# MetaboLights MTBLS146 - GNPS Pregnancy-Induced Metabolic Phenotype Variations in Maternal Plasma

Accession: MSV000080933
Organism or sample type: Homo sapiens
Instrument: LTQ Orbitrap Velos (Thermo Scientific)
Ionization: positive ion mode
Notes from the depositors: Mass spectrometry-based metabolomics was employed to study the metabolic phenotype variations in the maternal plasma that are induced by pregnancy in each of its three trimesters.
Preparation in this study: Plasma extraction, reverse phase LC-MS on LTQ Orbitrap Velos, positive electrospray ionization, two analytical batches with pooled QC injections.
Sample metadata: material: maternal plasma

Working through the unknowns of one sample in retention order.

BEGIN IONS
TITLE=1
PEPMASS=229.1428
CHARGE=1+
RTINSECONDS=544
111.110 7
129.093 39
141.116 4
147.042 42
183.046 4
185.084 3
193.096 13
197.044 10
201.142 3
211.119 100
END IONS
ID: Tentative composition C12H21O4+. A better scan would help confirm this. Some main peaks are unassigned, so the spectrum may be mixed.

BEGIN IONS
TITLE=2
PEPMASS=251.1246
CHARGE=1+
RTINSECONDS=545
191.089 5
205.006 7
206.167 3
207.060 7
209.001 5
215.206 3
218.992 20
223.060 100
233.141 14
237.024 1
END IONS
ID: Tentative composition C12H20NaO4+. This ion alone may not settle the call. Some main peaks are unassigned, so the spectrum may be mixed.

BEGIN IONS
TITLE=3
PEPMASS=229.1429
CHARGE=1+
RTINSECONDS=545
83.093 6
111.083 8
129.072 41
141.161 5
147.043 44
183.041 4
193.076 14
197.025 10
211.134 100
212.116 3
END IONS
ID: Tentative composition C12H21O4+. A better scan would help confirm this. Some main peaks are unassigned, so the spectrum may be mixed.

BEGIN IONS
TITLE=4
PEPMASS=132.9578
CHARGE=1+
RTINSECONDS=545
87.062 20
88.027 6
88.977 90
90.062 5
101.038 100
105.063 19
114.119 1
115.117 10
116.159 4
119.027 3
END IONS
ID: Reads as inorganic or metal-containing ion. A better scan would help confirm this. Confidence 0.67.

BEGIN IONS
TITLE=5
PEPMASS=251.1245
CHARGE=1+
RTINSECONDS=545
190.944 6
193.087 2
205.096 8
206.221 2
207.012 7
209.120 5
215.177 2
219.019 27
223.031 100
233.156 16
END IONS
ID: Tentative composition C12H20NaO4+. This ion alone may not settle the call. Some main peaks are unassigned, so the spectrum may be mixed.

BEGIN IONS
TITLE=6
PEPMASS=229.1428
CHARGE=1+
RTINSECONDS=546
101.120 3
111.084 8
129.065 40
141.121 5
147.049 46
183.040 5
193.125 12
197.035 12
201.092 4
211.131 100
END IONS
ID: Tentative composition C12H21O4+. A better scan would help confirm this.

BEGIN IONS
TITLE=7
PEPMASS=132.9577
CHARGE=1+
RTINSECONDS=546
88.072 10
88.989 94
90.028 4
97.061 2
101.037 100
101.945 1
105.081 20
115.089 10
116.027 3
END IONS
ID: Reads as inorganic or metal-containing ion. A better scan would help confirm this. Confidence 0.71.

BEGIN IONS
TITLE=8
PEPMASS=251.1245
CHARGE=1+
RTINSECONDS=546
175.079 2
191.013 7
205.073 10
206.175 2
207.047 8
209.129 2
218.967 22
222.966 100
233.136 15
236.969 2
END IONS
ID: Tentative composition C12H20NaO4+. This ion alone may not settle the call. Some main peaks are unassigned, so the spectrum may be mixed.

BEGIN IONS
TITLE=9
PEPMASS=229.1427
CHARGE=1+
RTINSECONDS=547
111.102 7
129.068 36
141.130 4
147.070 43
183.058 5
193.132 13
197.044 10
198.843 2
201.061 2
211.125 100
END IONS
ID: C12H21O4+; most likely C12H20O4 as [M+H]+. No structure assigned. Some main peaks are unassigned, so the spectrum may be mixed.

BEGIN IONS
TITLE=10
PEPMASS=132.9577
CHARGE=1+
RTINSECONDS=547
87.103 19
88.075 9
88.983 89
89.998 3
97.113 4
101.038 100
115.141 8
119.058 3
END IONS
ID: Reads as inorganic or metal-containing ion. A better scan would help confirm this. Confidence 0.72.

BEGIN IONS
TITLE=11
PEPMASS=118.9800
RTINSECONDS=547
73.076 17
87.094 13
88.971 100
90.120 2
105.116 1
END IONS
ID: Reads as inorganic or metal-containing ion. A better scan would help confirm this. Confidence 0.78.

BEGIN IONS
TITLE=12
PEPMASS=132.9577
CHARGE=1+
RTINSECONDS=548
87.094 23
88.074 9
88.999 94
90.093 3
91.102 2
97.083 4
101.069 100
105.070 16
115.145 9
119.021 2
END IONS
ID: Reads as inorganic or metal-containing ion. A better scan would help confirm this. Confidence 0.72.

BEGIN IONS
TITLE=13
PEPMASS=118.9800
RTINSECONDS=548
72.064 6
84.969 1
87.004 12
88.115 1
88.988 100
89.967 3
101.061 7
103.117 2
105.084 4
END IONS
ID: Reads as inorganic or metal-containing ion. A better scan would help confirm this. Confidence 0.78.

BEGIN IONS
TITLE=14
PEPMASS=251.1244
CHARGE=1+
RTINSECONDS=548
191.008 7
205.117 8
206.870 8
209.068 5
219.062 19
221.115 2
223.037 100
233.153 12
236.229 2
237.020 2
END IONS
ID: Tentative composition C12H20NaO4+. This ion alone may not settle the call. Some main peaks are unassigned, so the spectrum may be mixed.

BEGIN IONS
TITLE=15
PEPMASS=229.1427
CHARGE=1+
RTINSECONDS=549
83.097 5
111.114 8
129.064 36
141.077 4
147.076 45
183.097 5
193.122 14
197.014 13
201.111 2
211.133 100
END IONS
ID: C12H21O4+; most likely C12H20O4 as [M+H]+. No structure assigned. Confidence 0.72.

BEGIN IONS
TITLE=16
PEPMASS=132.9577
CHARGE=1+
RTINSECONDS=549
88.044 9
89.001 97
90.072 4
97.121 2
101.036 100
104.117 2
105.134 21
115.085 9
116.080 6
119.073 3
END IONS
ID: Reads as inorganic or metal-containing ion. A better scan would help confirm this. Confidence 0.74.

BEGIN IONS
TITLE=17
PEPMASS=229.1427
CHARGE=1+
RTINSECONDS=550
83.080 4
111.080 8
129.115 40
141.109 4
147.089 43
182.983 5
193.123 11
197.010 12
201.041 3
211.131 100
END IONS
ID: Tentative composition C12H21O4+. A better scan would help confirm this. Confidence 0.83.

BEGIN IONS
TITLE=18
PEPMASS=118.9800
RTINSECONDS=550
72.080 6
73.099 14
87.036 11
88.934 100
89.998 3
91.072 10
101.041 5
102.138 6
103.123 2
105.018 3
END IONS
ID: Reads as inorganic or metal-containing ion. A better scan would help confirm this. Confidence 0.78.

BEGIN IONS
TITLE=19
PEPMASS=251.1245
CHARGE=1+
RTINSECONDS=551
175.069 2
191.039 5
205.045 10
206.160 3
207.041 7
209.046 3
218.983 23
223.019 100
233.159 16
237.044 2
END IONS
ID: Tentative composition C12H20NaO4+. This ion alone may not settle the call. Some main peaks are unassigned, so the spectrum may be mixed.

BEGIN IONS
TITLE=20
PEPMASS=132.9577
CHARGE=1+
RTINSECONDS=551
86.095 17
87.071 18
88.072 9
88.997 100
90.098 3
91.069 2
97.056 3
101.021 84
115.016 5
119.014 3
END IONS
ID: Reads as inorganic or metal-containing ion. A better scan would help confirm this. Confidence 0.70.

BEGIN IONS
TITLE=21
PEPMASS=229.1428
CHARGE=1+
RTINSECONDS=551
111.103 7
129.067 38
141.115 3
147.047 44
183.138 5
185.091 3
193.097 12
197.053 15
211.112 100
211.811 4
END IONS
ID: Tentative composition C12H21O4+. A better scan would help confirm this. Some main peaks are unassigned, so the spectrum may be mixed.

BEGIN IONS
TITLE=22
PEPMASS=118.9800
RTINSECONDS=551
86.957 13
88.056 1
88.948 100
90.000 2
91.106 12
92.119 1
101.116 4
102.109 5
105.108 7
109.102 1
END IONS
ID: Reads as inorganic or metal-containing ion. A better scan would help confirm this. Confidence 0.78.

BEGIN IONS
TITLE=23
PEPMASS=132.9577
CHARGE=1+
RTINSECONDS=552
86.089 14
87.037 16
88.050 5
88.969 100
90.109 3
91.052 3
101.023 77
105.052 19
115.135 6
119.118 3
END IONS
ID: Reads as inorganic or metal-containing ion. A better scan would help confirm this. Confidence 0.74.

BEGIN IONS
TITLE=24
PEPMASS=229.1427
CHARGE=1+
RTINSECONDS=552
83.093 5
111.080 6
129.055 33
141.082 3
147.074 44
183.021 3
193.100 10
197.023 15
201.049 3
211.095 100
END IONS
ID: Tentative composition C12H21O4+. A better scan would help confirm this. Some main peaks are unassigned, so the spectrum may be mixed.

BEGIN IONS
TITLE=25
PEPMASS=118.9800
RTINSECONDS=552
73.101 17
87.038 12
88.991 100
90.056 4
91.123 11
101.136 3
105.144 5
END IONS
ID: Reads as inorganic or metal-containing ion. A better scan would help confirm this. Confidence 0.78.

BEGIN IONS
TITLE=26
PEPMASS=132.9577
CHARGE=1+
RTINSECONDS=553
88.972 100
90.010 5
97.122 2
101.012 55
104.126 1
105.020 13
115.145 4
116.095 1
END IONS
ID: Reads as inorganic or metal-containing ion. A better scan would help confirm this. Confidence 0.78.

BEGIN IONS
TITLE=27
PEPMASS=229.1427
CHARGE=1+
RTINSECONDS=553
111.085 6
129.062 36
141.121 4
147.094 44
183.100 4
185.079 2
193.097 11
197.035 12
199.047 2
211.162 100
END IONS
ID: Tentative composition C12H21O4+. A better scan would help confirm this. Some main peaks are unassigned, so the spectrum may be mixed.

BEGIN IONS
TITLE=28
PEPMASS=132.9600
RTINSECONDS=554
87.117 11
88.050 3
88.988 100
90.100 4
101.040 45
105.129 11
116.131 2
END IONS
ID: Reads as inorganic or metal-containing ion. A better scan would help confirm this. Confidence 0.78.

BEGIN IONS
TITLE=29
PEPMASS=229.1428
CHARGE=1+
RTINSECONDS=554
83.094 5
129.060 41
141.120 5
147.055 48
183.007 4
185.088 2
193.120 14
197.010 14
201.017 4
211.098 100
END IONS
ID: Ion formula C12H21O4+; adduct and structure open. A better scan would help confirm this. Some main peaks are unassigned, so the spectrum may be mixed.

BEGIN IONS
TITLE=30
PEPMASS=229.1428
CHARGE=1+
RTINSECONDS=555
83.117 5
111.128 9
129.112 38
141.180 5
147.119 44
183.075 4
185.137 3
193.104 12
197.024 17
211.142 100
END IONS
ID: Tentative composition C12H21O4+. A better scan would help confirm this. Some main peaks are unassigned, so the spectrum may be mixed.

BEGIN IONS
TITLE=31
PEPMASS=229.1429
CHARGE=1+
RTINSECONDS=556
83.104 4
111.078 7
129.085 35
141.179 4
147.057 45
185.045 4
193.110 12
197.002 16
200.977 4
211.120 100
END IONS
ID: Tentative composition C12H21O4+. A better scan would help confirm this. Some main peaks are unassigned, so the spectrum may be mixed.

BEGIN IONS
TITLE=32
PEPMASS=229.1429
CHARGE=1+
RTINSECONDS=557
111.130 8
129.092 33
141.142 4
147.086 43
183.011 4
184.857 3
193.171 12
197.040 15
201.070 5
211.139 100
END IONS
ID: Tentative composition C12H21O4+. Some main peaks are unassigned, so the spectrum may be mixed.

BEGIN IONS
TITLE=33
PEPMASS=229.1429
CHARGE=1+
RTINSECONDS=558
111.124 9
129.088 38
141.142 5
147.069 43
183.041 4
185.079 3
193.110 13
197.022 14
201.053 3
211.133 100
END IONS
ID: Tentative composition C12H21O4+. A better scan would help confirm this. Some main peaks are unassigned, so the spectrum may be mixed.

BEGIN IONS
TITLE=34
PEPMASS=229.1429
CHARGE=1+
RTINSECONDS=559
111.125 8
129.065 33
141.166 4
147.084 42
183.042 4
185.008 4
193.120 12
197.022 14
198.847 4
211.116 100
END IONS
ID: Tentative composition C12H21O4+. A better scan would help confirm this. Some main peaks are unassigned, so the spectrum may be mixed.
